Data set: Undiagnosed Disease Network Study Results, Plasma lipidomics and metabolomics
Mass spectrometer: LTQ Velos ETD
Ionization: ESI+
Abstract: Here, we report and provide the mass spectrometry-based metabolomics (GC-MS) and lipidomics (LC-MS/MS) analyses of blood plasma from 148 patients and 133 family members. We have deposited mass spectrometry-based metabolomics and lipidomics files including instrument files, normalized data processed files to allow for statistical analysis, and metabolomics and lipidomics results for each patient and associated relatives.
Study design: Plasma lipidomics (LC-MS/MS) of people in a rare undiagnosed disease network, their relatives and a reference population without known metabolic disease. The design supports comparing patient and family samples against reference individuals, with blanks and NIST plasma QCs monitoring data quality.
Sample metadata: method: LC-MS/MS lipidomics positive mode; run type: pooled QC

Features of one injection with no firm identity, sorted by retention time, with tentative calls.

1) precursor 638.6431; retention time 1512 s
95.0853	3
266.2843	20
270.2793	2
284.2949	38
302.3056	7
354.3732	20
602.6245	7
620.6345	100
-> Probably Cer 41:0;O2, C41H83NO3, as [M+H]+. (p = 0.82).
Annotated peaks: 266.2843 C18H36N+; 284.2949 C18H38NO+; 302.3056 C18H40NO2+; 354.3732 C23H48NO+; 602.6245 C41H80NO+ loss of 2 H2O; 620.6345 C41H82NO2+ loss of H2O

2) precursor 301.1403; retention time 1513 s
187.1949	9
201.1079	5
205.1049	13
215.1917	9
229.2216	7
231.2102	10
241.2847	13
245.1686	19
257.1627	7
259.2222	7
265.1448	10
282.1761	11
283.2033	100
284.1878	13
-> Ion formula probably C16H22NaO4+. This scan alone may not settle the call. Much of the strong signal is not assigned to this ion.

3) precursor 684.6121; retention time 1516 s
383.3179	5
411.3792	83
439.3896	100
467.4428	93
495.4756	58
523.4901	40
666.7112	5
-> The ion is C41H82NO6+. This scan alone may not settle the call.

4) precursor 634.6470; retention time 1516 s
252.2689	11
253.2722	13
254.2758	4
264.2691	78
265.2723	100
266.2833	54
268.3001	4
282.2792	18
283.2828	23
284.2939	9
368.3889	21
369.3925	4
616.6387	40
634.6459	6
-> Ion formula probably C42H84NO2+. (p = 0.59).
Annotated peaks: 252.2689 C17H34N+; 264.2691 C18H34N+; 266.2833 C18H36N+; 282.2792 C18H36NO+; 284.2939 C18H38NO+; 368.3889 C24H50NO+; 616.6387 C42H82NO+ loss of H2O; 634.6459 C42H84NO2+ (precursor)
Candidates for C42H83NO2 [M+H]+, with the chance of each: N-[(E,2S,3R)-3-hydroxyoctadec-4-en-2-yl]tetracosanamide, CCCCCCCCCCCCCC=CC(O)C(C)NC(=O)CCCCCCCCCCCCCCCCCCCCCCC 0.12; CCCCCCCCCCCCCC=CC(O)CCNC(=O)CCCCCCCCCCCCCCCCCCCCCCC (in silico) 0.05; CCCCCCCCCCCCCC=CCC(CO)NC(=O)CCCCCCCCCCCCCCCCCCCCCCC (in silico) 0.03; none of these 0.80

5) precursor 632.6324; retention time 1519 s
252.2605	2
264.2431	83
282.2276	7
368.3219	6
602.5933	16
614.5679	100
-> Ion formula probably C42H82NO2+. This scan alone may not settle the call. Much of the strong signal is not assigned to this ion.

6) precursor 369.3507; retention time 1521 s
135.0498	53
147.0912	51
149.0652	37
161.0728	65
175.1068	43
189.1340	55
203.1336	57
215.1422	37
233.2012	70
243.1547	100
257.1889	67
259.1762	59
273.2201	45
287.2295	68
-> Ion formula probably C27H45+. This scan alone may not settle the call. Much of the strong signal is not assigned to this ion.

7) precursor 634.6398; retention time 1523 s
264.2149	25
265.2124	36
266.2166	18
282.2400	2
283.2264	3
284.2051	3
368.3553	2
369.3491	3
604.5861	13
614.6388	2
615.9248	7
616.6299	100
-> Ion formula probably C42H82NO2+. The selected precursor is its M+2 isotope peak.

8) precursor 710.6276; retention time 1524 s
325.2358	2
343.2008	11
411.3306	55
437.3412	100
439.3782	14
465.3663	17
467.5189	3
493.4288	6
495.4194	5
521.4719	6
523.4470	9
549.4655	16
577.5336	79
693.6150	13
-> The ion is C43H84NO6+.

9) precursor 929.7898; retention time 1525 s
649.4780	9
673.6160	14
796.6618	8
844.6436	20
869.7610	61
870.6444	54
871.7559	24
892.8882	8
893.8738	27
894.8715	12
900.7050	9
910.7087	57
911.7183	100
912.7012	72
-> Ion formula probably C57H105N2O7+. Another ion of the same compound would help confirm this.

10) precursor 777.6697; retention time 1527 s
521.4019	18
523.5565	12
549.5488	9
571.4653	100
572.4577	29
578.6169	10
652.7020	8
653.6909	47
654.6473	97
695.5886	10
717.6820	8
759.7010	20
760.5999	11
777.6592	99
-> Ion formula probably C47H89N2O6+. Another ion of the same compound would help confirm this.

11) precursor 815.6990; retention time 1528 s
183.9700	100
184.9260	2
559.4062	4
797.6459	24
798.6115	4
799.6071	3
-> Ion formula probably C47H96N2O6P+. This scan alone may not settle the call. Much of the strong signal is not assigned to this ion.

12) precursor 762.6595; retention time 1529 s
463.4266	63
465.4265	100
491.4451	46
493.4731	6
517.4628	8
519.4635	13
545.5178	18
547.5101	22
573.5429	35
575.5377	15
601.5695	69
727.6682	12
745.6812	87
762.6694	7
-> Ion formula probably C47H88NO6+. This scan alone may not settle the call.

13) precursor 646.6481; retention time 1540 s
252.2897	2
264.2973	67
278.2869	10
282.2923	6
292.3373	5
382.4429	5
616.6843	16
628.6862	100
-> The ion is C43H84NO2+. This scan alone may not settle the call. Much of the strong signal is not assigned to this ion.

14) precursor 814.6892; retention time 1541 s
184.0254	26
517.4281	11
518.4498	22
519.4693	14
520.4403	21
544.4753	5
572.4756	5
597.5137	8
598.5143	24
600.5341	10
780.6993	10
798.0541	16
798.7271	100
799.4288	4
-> Ion formula probably C51H92NO6+.

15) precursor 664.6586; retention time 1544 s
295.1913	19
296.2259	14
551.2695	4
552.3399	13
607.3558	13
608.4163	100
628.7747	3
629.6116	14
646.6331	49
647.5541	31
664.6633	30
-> The ion is C43H86NO3+. This scan alone may not settle the call. Much of the strong signal is not assigned to this ion.

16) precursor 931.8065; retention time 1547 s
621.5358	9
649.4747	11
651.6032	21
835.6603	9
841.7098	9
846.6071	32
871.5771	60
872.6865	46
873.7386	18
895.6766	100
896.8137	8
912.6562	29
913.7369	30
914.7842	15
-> Ion formula probably C57H107N2O7+. Another ion of the same compound would help confirm this.

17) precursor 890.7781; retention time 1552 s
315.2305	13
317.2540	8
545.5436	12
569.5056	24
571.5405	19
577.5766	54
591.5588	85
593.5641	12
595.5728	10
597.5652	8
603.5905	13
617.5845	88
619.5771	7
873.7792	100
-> Ion formula probably C55H104NO7+. This scan alone may not settle the call. (p = 0.78).
Annotated peaks: 315.2305 C21H31O2+; 617.5845 C41H77O3+; 873.7792 C55H103NO6+•

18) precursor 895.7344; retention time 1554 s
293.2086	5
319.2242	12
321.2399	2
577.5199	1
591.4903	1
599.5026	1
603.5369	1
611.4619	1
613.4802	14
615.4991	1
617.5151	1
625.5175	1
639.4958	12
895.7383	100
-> Ion formula probably C55H100NaO7+.
Annotated peaks: 293.2086 C16H30NaO3+; 319.2242 C18H32NaO3+; 321.2399 C18H34NaO3+; 577.5199 C37H69O4+; 611.4619 C37H64NaO5+; 615.4991 C39H67O5+; 617.5151 C39H69O5+; 639.4958 C39H68NaO5+; 895.7383 C55H100NaO7+ (precursor)

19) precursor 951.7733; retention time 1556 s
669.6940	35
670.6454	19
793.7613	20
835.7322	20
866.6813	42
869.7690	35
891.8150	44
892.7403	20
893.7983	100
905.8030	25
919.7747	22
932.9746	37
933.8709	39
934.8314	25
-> Ion formula probably C59H103N2O7+. Another ion of the same compound would help confirm this.

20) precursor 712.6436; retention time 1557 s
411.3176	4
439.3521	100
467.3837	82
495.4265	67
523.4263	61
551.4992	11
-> Ion formula probably C43H86NO6+. This scan alone may not settle the call. Much of the strong signal is not assigned to this ion.

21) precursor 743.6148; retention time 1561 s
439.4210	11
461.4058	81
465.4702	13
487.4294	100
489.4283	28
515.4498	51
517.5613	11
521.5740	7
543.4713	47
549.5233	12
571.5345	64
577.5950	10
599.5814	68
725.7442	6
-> Ion formula probably C45H84NaO6+. This scan alone may not settle the call.

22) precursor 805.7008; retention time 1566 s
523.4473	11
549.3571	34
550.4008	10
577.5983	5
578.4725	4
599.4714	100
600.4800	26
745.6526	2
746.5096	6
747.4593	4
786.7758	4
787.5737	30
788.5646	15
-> Ion formula probably C49H93N2O6+. Another ion of the same compound would help confirm this. Much of the strong signal is not assigned to this ion.

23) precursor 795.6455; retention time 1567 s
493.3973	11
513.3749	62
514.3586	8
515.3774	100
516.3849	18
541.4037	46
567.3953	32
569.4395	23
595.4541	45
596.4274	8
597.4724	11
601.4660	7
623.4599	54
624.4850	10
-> Ion formula probably C49H88NaO6+. This scan alone may not settle the call.

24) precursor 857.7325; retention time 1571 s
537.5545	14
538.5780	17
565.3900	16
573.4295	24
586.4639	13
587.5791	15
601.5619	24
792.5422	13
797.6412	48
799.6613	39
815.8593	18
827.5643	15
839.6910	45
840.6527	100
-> Ion formula probably C53H97N2O6+. Another ion of the same compound would help confirm this.

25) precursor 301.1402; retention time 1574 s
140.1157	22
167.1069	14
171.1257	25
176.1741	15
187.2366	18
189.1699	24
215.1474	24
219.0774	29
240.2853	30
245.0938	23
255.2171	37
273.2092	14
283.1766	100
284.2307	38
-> Ion formula probably C16H22NaO4+. This scan alone may not settle the call. Much of the strong signal is not assigned to this ion.

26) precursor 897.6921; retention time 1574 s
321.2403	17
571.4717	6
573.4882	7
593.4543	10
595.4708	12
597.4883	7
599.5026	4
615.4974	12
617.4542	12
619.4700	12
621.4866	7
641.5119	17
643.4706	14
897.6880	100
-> Unknown.

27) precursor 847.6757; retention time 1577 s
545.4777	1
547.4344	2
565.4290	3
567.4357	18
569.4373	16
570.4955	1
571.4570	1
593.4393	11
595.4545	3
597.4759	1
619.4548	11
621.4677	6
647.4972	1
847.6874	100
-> Ion formula probably C53H92NaO6+. This scan alone may not settle the call.

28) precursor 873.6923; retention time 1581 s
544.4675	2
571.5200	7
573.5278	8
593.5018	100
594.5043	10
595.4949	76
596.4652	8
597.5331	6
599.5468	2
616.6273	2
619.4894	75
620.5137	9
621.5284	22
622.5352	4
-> Ion formula probably C55H94NaO6+. Likely class: Glycerolipids. This scan alone may not settle the call. (p = 0.76).
Annotated peaks: 595.4949 C36H67O6+; 619.4894 C36H68NaO6+

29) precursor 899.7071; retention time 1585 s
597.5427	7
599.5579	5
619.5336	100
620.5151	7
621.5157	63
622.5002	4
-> Ion formula probably C57H96NaO6+. Another ion of the same compound would help confirm this.
